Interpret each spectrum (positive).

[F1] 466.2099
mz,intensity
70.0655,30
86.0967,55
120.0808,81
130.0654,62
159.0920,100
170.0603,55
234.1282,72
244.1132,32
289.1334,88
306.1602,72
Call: [M+H]+ of C24H27N5O5; probably NC(=O)CC(NC(=O)C(Cc1ccccc1)NC(=O)C(N)Cc1c[nH]c2ccccc12)C(=O)O or a near isomer. Class: Polypeptides. Estimated probability 0.74. tR 167 s.
Peak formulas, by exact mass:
m/z 70.0655 C4H8N+
m/z 86.0967 C5H12N+
m/z 120.0808 C8H10N+
m/z 130.0654 C9H8N+
m/z 159.0920 C10H11N2+
m/z 170.0603 C11H8NO+
m/z 234.1282 C17H16N+
m/z 244.1132 C18H14N+
m/z 289.1334 C19H17N2O+
m/z 306.1602 C19H20N3O+
Ranked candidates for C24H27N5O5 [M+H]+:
NC(=O)CC(NC(=O)C(Cc1ccccc1)NC(=O)C(N)Cc1c[nH]c2ccccc12)C(=O)O: 0.74
none of these: 0.26

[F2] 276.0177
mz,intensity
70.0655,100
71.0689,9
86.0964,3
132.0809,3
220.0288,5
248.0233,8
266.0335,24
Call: Low-mass fragments fit 70.0655 C4H8N+. Commonly read as 70.0655 (proline immonium), though other structures fit. Formula candidates: C9H10NO7S+, score 0.34. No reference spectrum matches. tR 134 s.

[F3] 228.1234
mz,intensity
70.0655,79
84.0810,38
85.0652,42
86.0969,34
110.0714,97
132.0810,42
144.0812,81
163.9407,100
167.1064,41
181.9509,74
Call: Best ion formula, uncertain: C11H18NO4+. This scan alone may not settle the call. tR 119 s.

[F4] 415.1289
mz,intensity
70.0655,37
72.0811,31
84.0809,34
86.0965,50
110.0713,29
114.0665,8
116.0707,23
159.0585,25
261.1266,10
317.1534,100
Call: [M+H]+ of C14H27N2O8PS; best candidate, uncertain: CCC(=O)SCCNC(=O)CCNC(=O)C(O)C(C)(C)COP(=O)(O)O. This scan alone may not settle the call. Estimated probability 0.70. tR 142 s.
Peak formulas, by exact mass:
m/z 70.0655 C4H8N+
m/z 72.0811 C4H10N+
m/z 84.0809 C5H10N+
m/z 86.0965 C5H12N+
m/z 116.0707 C5H10NO2+
m/z 159.0585 C6H11N2OS+
m/z 317.1534 C14H25N2O4S+ loss of H3PO4
Ranked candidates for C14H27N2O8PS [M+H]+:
CCC(=O)SCCNC(=O)CCNC(=O)C(O)C(C)(C)COP(=O)(O)O: 0.70
none of these: 0.30

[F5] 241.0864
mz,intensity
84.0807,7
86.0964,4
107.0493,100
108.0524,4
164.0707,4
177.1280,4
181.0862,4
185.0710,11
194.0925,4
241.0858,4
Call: Best ion formula, uncertain: C15H13O3+. Estimated probability 0.65. tR 174 s.
Peak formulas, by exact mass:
m/z 107.0493 C7H7O+
m/z 241.0858 precursor

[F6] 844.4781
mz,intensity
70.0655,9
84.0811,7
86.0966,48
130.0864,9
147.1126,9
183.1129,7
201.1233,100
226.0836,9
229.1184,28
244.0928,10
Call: C37H66N9O13+; most likely C37H65N9O13 as [M+H]+. No structure assigned. Estimated probability 0.90. tR 180 s.
Peak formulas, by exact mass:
m/z 70.0655 C4H8N+
m/z 84.0811 C5H10N+
m/z 86.0966 C5H12N+
m/z 130.0864 C6H12NO2+
m/z 147.1126 C6H15N2O2+
m/z 183.1129 C9H15N2O2+
m/z 201.1233 C9H17N2O3+
m/z 229.1184 C10H17N2O4+
m/z 244.0928 C9H14N3O5+

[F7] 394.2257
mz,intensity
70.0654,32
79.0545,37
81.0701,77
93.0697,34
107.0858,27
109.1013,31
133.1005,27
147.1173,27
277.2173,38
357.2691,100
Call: The ion is C18H36NO6S+. This scan alone may not settle the call. Estimated probability 0.95. tR 273 s.
Peak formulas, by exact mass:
m/z 79.0545 C6H7+
m/z 81.0701 C6H9+
m/z 93.0697 C7H9+
m/z 107.0858 C8H11+
m/z 109.1013 C8H13+
m/z 133.1005 C10H13+
m/z 147.1173 C11H15+

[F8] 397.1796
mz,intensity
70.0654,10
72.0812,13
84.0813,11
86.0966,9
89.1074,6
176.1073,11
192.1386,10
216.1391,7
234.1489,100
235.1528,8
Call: Best ion formula, uncertain: C19H29N2O5S+. Class: Carboxylic acids and derivatives. Estimated probability 0.81. tR 174 s.
Peak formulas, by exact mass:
m/z 70.0654 C4H8N+
m/z 72.0812 C4H10N+
m/z 84.0813 C5H10N+
m/z 86.0966 C5H12N+
m/z 89.1074 C4H13N2+
m/z 176.1073 C11H14NO+
m/z 192.1386 C12H18NO+
m/z 216.1391 C14H18NO+
m/z 234.1489 C14H20NO2+

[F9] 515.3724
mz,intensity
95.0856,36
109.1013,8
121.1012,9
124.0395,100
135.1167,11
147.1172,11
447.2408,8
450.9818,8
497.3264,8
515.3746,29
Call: Low-mass fragments fit 147.1172 C11H15+, 135.1167 C10H15+, 121.1012 C9H13+, 109.1013 C8H13+, 95.0856 C7H11+. Formula: undetermined. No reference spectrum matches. tR 340 s.

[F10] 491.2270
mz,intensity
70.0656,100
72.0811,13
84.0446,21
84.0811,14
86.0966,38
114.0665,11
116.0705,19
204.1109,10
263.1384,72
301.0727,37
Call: C22H31N6O7+; most likely C22H30N6O7 as [M+H]+. No structure assigned. Class: Polypeptides. Estimated probability 0.89. tR 141 s.
Peak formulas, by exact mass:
m/z 70.0656 C4H8N+
m/z 72.0811 C4H10N+
m/z 84.0446 C4H6NO+
m/z 84.0811 C5H10N+
m/z 86.0966 C5H12N+
m/z 114.0665 C4H8N3O+
m/z 116.0705 C5H10NO2+
m/z 263.1384 C14H19N2O3+
m/z 301.0727 C16H13O6+
Ranked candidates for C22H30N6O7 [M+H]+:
NC(=O)CC(N)C(=O)NC(CC(N)=O)C(=O)N1CCCC1C(=O)NC(Cc1ccccc1)C(=O)O (in silico): 0.21
none of these: 0.79
